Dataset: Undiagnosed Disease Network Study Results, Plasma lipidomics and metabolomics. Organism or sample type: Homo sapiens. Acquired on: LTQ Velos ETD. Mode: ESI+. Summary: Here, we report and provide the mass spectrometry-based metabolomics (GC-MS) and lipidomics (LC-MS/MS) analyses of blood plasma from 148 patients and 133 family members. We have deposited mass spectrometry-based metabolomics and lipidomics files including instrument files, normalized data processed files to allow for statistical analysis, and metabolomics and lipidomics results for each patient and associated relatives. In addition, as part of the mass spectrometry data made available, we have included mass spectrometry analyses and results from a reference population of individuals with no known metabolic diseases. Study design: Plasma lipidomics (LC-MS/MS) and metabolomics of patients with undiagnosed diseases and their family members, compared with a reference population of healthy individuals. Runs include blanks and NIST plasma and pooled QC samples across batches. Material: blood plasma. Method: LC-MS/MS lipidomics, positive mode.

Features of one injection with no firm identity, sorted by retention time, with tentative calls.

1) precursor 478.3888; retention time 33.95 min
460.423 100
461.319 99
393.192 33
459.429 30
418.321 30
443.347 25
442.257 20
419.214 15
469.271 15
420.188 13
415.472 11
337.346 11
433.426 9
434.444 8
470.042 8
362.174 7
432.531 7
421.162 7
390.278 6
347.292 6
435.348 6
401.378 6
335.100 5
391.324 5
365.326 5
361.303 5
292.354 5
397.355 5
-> Tentative composition C29H52NO4+. Much of the strong signal is not assigned to this ion.

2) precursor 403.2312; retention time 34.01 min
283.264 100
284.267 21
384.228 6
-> Tentative composition C20H35O8+. This scan alone may not settle the call. (p = 0.65)

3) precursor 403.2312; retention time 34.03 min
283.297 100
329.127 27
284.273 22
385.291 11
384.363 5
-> Tentative composition C20H35O8+. This scan alone may not settle the call. Much of the strong signal is not assigned to this ion.

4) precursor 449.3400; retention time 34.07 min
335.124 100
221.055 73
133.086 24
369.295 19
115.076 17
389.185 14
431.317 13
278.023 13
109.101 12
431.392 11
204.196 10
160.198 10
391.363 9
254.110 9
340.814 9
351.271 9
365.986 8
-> By mass alone: 133.086 C6H13O3+, 115.076 C6H11O2+, 109.101 C8H13+. Often a marker: 133.086 (polyethylene glycol unit); isomers are possible.
